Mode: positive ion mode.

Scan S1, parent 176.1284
strong (>30%): 159.0766 176.1284 [C8H18NO3+ (precursor)]
medium (5-30%): 76.0765 [C3H10NO+] 84.9604 101.0603 [C5H9O2+ (C3H9NO lost)] 112.0762 [C6H10NO+ (C2H8O2 lost)] 113.0714 115.0870 116.0710 [C5H10NO2+ (C3H8O lost)] 140.1071 [C8H14NO+ (2 H2O lost)] 158.0818 158.1176 [C8H16NO2+ (H2O lost)]
weak (<5%): 76.0400 [C2H6NO2+] 83.0499 [C5H7O+ (C3H11NO2 lost)] 84.0813 [C5H10N+ (C3H8O3 lost)] 88.0399 98.0606 112.1125 [C7H14N+ (CH2O2 + H2O lost)] 114.0554 [C5H8NO2+ (C3H10O lost)] 124.0469 130.0869 [C6H12NO2+ (C2H6O lost)] 130.1228 [C7H16NO+ (CH2O2 lost)] 132.0810 134.0272 140.0707 144.0654 152.9388 158.1542
Result: Likely formula C8H17NO3 ([M+H]+, ion C8H18NO3+). tR 0.4 min.
Chance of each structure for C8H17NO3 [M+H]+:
  5-(3-hydroxypropylamino)pentanoic acid, O=C(O)CCCCNCCCO 0.15
  other 0.85

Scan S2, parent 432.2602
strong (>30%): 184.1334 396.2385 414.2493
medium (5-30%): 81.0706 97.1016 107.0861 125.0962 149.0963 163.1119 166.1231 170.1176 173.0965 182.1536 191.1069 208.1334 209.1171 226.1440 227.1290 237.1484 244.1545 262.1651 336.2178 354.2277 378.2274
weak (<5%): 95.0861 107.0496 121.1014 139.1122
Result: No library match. Formula candidates: C21H38NO8+ 0.71. Assuming C21H38NO8+: fragment formulas: 414.2493 C21H36NO7+, 396.2385 C21H34NO6+, 378.2274 C21H32NO5+, 354.2277 C19H32NO5+, 336.2178 C19H30NO4+, 262.1651 C12H24NO5+, 244.1545 C12H22NO4+, 237.1484 C14H21O3+, 227.1290 C12H19O4+, 226.1440 C12H20NO3+, 209.1171 C12H17O3+, 208.1334 C12H18NO2+, 191.1069 C12H15O2+, 184.1334 C10H18NO2+, 182.1536 C11H20NO+, 173.0965 C12H13O+, 170.1176 C9H16NO2+, 166.1231 C10H16NO+, 163.1119 C11H15O+, 149.0963 C10H13O+, 125.0962 C8H13O+, 107.0861 C8H11+, 107.0496 C7H7O+, 97.1016 C7H13+, 95.0861 C7H11+, 81.0706 C6H9+. tR 4.2 min.

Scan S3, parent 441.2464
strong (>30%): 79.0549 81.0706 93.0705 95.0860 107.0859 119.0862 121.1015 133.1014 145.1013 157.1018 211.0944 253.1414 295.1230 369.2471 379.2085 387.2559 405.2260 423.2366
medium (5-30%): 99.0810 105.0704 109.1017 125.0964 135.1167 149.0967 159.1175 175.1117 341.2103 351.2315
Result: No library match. No formula scored well. Precursor loses H2O to 423.2366, 2 H2O to 405.2260. Fragments with one fitting formula: 159.1175 C12H15+, 157.1018 C12H13+, 149.0967 C10H13O+, 125.0964 C8H13O+, 119.0862 C9H11+, 109.1017 C8H13+, 107.0859 C8H11+, 105.0704 C8H9+, 99.0810 C6H11O+, 95.0860 C7H11+, 93.0705 C7H9+, 81.0706 C6H9+, 79.0549 C6H7+. tR 4.6 min.

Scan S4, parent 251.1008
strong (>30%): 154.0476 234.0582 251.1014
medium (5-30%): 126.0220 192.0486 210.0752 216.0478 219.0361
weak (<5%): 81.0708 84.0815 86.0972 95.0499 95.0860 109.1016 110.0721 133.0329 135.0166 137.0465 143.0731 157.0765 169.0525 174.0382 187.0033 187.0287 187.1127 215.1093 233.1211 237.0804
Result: Best ion formula, uncertain: C10H16N2NaO4+. This ion alone may not settle the call. tR 0.4 min.

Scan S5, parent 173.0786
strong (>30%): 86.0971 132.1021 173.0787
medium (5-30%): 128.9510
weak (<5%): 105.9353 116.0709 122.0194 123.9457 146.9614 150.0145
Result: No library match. No formula scored well. tR 0.3 min.

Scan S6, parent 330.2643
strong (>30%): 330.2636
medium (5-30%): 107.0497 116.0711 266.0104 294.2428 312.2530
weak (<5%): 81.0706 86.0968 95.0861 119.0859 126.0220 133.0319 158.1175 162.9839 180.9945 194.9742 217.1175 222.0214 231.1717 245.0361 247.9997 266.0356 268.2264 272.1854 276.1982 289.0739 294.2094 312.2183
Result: Ion formula C18H36NO4+; adduct and structure open. tR 0.4 min.

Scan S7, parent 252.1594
strong (>30%): 206.1541 [C13H20NO+ (CH2O2 lost)] 234.1490 [C14H20NO2+ (H2O lost)] 252.1596 [C14H22NO3+ (precursor)]
medium (5-30%): 148.0395 194.0450
weak (<5%): 81.0705 84.0814 122.0602 124.0394 [C6H6NO2+] 129.0183 136.0622 138.0526 149.0835 206.0819 210.9591 211.0942 228.9692 234.0765 234.1152
Result: Likely formula C14H21NO3 ([M+H]+, ion C14H22NO3+). tR 0.4 min.
Chance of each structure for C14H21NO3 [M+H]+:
  CC(C)CC(NCCc1ccc(O)cc1)C(=O)O 0.10
  8-(5-hydroxy-6-methyl-2-pyridinyl)octanoic acid, Cc1nc(CCCCCCCC(=O)O)ccc1O 0.06
  2-[(2-hydroxy-2-phenylethyl)amino]-4-methylpentanoic acid, CC(C)CC(NCC(O)c1ccccc1)C(=O)O 0.05
  other 0.79

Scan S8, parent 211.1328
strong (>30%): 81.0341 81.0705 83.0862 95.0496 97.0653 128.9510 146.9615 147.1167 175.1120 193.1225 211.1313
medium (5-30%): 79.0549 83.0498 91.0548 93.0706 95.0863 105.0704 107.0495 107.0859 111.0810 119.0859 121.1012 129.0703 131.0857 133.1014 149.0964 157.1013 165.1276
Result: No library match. No formula scored well. Precursor loses H2O to 193.1225, 2 H2O to 175.1120, CH2O2 to 165.1276, 3 H2O to 157.1013. Fragments with one fitting formula: 165.1276 C11H17O+, 149.0964 C10H13O+, 119.0859 C9H11+, 111.0810 C7H11O+, 107.0859 C8H11+, 107.0495 C7H7O+, 105.0704 C8H9+, 97.0653 C6H9O+, 95.0863 C7H11+, 95.0496 C6H7O+, 93.0706 C7H9+, 91.0548 C7H7+, 83.0862 C6H11+, 83.0498 C5H7O+, 81.0705 C6H9+, 81.0341 C5H5O+, 79.0549 C6H7+. tR 0.6 min.

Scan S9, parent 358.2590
strong (>30%): 322.2378 [C19H32NO3+ (2 H2O lost)] 358.2593 [C19H36NO5+ (precursor)]
medium (5-30%): 93.0704 [C7H9+] 121.1013 139.1122 [C9H15O+] 170.1177 [C9H16NO2+] 304.2267 340.2475
weak (<5%): 79.0548 [C6H7+] 81.0708 [C6H9+] 95.0861 [C7H11+] 97.1013 [C7H13+] 107.0860 [C8H11+] 109.1020 [C8H13+] 119.0860 [C9H11+] 125.0962 [C8H13O+] 138.1278 [C9H16N+] 172.1335 [C9H18NO2+] 184.1332 [C10H18NO2+] 185.1174 [C10H17O3+] 203.1280 [C10H19O4+] 211.1338 [C12H19O3+] 228.1053 276.2307 286.2175 [C19H28NO+ (H8O4 lost)] 304.1948 305.2126 [C19H29O3+ (2 H2O + NH3 lost)] 340.2134
Result: Likely formula C19H35NO5 ([M+H]+, ion C19H36NO5+). tR 4.0 min.

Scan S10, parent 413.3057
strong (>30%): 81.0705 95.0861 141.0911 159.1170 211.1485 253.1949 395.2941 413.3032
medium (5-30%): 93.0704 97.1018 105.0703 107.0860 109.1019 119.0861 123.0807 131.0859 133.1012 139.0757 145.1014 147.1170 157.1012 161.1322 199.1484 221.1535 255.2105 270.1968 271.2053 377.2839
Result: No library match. No formula scored well. Fragments with one fitting formula: 159.1170 C12H15+, 157.1012 C12H13+, 141.0911 C8H13O2+, 131.0859 C10H11+, 123.0807 C8H11O+, 119.0861 C9H11+, 109.1019 C8H13+, 107.0860 C8H11+, 105.0703 C8H9+, 97.1018 C7H13+, 95.0861 C7H11+, 93.0704 C7H9+, 81.0705 C6H9+. tR 4.5 min.

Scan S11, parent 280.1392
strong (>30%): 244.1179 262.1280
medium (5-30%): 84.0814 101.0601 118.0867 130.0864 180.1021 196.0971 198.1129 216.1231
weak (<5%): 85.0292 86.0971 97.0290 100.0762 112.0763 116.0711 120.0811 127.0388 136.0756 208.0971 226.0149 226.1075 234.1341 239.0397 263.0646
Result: Likely formula C11H21NO7 ([M+H]+, ion C11H22NO7+). tR 0.4 min.

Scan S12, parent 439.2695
strong (>30%): 213.1640 [C16H21+] 339.2325 [C23H31O2+] 349.2173 [C24H29O2+ (H10O5 lost)] 357.2435 [C23H33O3+ (CH6O4 lost)] 367.2273 [C24H31O3+ (H8O4 lost)] 385.2391 [C24H33O4+ (3 H2O lost)] 403.2504
medium (5-30%): 81.0709 [C6H9+] 93.0705 [C7H9+] 95.0865 [C7H11+] 107.0862 [C8H11+] 121.1018 131.0861 [C10H11+] 133.1019 143.0855 [C11H11+] 145.1022 157.1015 [C12H13+] 173.0965 [C12H13O+] 199.1487 [C15H19+] 211.1488 [C16H19+] 215.1436 [C15H19O+] 257.1549 307.2049 321.2226 [C23H29O+] 325.2186 343.2281 [C22H31O3+ (C2H8O4 lost)] 421.2654 421.3096
Result: Likely formula C24H38O7 ([M+H]+, ion C24H39O7+). tR 4.3 min.

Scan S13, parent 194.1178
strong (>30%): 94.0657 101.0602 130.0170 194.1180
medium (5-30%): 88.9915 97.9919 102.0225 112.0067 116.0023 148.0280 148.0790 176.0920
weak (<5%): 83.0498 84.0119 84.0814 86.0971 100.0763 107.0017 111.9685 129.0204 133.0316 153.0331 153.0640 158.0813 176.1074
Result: Best ion formula, uncertain: C11H16NO2+. The call may need more than this one scan. tR 0.3 min.

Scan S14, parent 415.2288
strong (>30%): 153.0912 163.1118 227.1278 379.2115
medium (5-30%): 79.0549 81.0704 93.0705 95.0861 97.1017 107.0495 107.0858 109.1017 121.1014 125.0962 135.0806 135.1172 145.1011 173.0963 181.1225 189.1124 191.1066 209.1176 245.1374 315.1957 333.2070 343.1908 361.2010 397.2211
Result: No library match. No formula scored well. Fragments with one fitting formula: 163.1118 C11H15O+, 135.0806 C9H11O+, 125.0962 C8H13O+, 109.1017 C8H13+, 107.0858 C8H11+, 107.0495 C7H7O+, 97.1017 C7H13+, 95.0861 C7H11+, 93.0705 C7H9+, 81.0704 C6H9+, 79.0549 C6H7+. tR 4.6 min.

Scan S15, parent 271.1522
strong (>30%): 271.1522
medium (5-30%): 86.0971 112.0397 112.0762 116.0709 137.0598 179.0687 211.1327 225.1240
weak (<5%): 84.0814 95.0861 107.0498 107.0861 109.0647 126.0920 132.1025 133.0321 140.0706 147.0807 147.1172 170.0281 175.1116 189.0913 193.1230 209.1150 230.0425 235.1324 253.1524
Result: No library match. No formula scored well. Precursor loses 2 H2O to 235.1324, C2H4O2 to 211.1327. Fragments with one fitting formula: 132.1025 C6H14NO2+, 126.0920 C7H12NO+, 112.0762 C6H10NO+, 109.0647 C7H9O+, 107.0861 C8H11+, 95.0861 C7H11+, 86.0971 C5H12N+, 84.0814 C5H10N+. tR 0.5 min.

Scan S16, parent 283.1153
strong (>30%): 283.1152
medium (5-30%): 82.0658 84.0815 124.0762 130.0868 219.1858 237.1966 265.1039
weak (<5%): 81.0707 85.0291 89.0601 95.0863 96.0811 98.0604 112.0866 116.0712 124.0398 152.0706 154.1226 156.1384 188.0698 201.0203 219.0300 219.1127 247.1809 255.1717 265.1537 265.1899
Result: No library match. Formula candidates: C10H23N2O3S2+ 0.19. Fragments with one fitting formula: 152.0706 C8H10NO2+, 130.0868 C6H12NO2+, 124.0762 C7H10NO+, 124.0398 C6H6NO2+, 116.0712 C5H10NO2+, 98.0604 C5H8NO+, 96.0811 C6H10N+, 95.0863 C7H11+, 89.0601 C4H9O2+, 85.0291 C4H5O2+, 82.0658 C5H8N+. tR 0.4 min.

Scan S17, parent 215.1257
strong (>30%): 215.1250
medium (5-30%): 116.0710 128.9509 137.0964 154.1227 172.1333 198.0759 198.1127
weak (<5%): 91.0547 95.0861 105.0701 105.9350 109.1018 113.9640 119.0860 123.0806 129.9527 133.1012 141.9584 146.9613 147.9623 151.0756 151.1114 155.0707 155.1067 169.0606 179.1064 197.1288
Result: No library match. No formula scored well. Fragments with one fitting formula: 155.0707 C8H11O3+. tR 0.4 min.

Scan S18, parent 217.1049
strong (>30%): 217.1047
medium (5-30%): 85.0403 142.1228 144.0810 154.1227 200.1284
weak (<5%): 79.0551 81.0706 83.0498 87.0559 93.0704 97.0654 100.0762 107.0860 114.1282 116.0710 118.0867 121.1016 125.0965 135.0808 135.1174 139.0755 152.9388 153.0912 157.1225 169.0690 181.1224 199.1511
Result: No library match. No formula scored well. Fragments with one fitting formula: 107.0860 C8H11+, 100.0762 C5H10NO+, 93.0704 C7H9+, 87.0559 C3H7N2O+, 85.0403 C3H5N2O+, 81.0706 C6H9+. tR 0.4 min.

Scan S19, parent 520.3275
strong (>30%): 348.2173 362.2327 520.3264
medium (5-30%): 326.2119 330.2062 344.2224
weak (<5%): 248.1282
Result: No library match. Formula candidates: C29H46NO7+ 0.52. Assuming C29H46NO7+: fragments: 362.2327 C21H32NO4+, 348.2173 C20H30NO4+, 344.2224 C21H30NO3+, 330.2062 C20H28NO3+, 326.2119 C21H28NO2+. tR 4.4 min.

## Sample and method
Sample origin: Mus musculus
Instrument: Q Exactive
Study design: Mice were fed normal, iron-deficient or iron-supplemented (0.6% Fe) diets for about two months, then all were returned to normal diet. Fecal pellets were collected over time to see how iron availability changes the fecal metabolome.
Time: day 68
Extract: methanol-water (4:1)
Treatment: iron-supplemented diet (0.6% Fe)
Material: feces
Method: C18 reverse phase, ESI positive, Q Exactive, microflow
Health: healthy
Study: 09182020 Mouse diet study microflow
